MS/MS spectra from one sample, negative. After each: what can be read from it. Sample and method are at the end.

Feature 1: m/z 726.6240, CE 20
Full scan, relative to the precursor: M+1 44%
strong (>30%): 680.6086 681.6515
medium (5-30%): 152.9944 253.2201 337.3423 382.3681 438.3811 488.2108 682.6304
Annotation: Tentative composition C43H84NO7-. RT = 5.7 min

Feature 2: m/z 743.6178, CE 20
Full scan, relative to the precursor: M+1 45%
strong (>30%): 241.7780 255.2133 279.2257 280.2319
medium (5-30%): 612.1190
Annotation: Tentative composition C47H83O6-. This scan alone may not settle the call. Much of the strong signal is not assigned to this ion. RT = 5.7 min

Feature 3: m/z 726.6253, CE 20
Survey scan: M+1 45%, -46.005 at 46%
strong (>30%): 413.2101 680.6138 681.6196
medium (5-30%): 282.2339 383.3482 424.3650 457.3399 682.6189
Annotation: Ion formula C43H84NO7-; adduct and structure open. This scan alone may not settle the call. Much of the strong signal is not assigned to this ion. RT = 5.7 min

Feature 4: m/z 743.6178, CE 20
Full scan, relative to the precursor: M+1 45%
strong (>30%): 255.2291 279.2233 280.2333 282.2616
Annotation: Tentative composition C47H83O6-. This scan alone may not settle the call. Much of the strong signal is not assigned to this ion. RT = 5.7 min

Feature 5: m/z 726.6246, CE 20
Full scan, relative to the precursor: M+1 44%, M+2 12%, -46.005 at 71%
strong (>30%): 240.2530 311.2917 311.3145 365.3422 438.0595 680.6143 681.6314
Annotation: Ion formula C43H84NO7-; adduct and structure open. This scan alone may not settle the call. Much of the strong signal is not assigned to this ion. RT = 5.7 min

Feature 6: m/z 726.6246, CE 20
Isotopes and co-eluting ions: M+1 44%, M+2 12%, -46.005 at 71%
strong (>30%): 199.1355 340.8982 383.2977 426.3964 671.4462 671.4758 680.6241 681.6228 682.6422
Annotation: Tentative composition C43H84NO7-. This scan alone may not settle the call. RT = 5.7 min

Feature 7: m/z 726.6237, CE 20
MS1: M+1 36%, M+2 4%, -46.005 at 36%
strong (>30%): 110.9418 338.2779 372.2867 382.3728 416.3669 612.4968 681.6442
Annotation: Ion formula C43H84NO7-; adduct and structure open. This scan alone may not settle the call. RT = 5.7 min

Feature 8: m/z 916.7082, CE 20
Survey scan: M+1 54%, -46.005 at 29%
strong (>30%): 870.6842 [C50H94O11-•]
medium (5-30%): 119.0378 161.0586 466.4285 [C29H56NO3-] 709.6726 [C45H89O5-] 725.5684 872.7288 900.1281
Annotation: Tentative composition C51H98NO12-. Confidence 0.81. RT = 5.7 min

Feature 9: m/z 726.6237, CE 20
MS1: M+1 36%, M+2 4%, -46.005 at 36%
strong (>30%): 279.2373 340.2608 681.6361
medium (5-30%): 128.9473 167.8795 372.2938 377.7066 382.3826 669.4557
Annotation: Tentative composition C43H84NO7-. This scan alone may not settle the call. Much of the strong signal is not assigned to this ion. RT = 5.7 min

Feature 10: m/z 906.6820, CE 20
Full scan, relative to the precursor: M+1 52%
strong (>30%): 466.4278 [C29H56NO3-] 467.4258 [C33H55O-] 870.6991 [C50H96NO10-] 871.7119 872.7288 906.6807 [precursor]
medium (5-30%): 101.0231 161.0497 179.0563 [C6H11O6-] 365.3858 411.3684 658.5527 [C39H77ClNO4-] 871.6625 [C50H94ClNO8-•] 871.7709
Annotation: Tentatively the lipid HexCer 44:1;O4 (C50H97NO10, [M+Cl]-). This scan alone may not settle the call. Confidence 0.51. RT = 5.7 min

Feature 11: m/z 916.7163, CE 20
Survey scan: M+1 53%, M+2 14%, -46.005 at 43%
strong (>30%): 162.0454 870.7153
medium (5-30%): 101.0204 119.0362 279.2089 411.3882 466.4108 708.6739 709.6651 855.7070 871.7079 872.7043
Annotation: Ion formula C51H98NO12-; adduct and structure open. This scan alone may not settle the call. RT = 5.8 min

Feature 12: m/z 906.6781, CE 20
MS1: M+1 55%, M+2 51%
strong (>30%): 466.4267 [C29H56NO3-] 870.6987 [C50H96NO10-] 871.7172 906.6743 [precursor]
medium (5-30%): 101.0229 113.0285 161.0470 411.3930 467.4449 [C30H59O3-] 468.4275 521.7131 872.6955
weak (<5%): 101.0302 119.0357 [C4H7O4-]
Annotation: Tentatively the lipid HexCer 44:1;O4 (C50H97NO10, [M+Cl]-). This scan alone may not settle the call. Confidence 0.51. RT = 5.8 min

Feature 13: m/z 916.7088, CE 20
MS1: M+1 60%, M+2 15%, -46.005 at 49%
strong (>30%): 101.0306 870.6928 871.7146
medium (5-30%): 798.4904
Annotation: Ion formula C51H98NO12-; adduct and structure open. RT = 5.8 min

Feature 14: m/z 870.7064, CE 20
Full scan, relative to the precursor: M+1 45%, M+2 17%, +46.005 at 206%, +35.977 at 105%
strong (>30%): 466.4269 [C29H56NO3-] 870.7039 [precursor]
medium (5-30%): 101.0207 119.0368 [C7H5NO-•] 179.0602 365.3763 [C25H49O-] 453.3137 [C33H41O-] 467.4377 690.6510 708.6612 857.4295
weak (<5%): 101.0271 367.3494 691.6412 [C48H83O2-]
Annotation: Probably HexCer 44:1;O4, C50H97NO10, as [M-H]-. This ion alone may not settle the call. Confidence 0.73. RT = 5.8 min

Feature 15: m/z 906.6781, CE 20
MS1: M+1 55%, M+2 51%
strong (>30%): 466.4263 [C29H56NO3-] 870.6964 871.7087 906.6650
medium (5-30%): 180.0674 [C9H10NO3-] 365.3801 [C25H49O-] 437.4154 [C32H53-] 871.9344
weak (<5%): 113.0269 119.0391 365.3477 412.3843 872.7260 873.2865
Annotation: Tentatively the lipid HexCer 44:1;O4 (C50H97NO10, [M+Cl]-). Confidence 0.53. RT = 5.8 min

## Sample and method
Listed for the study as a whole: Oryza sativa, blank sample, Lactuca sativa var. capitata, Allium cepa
Mass spectrometer: Waters Xevo G2 Q-Tof
Sample metadata: organism: Arachis hypogaea; tissue: leaf, stem; growth med: soil (promix and vermiculite)
Data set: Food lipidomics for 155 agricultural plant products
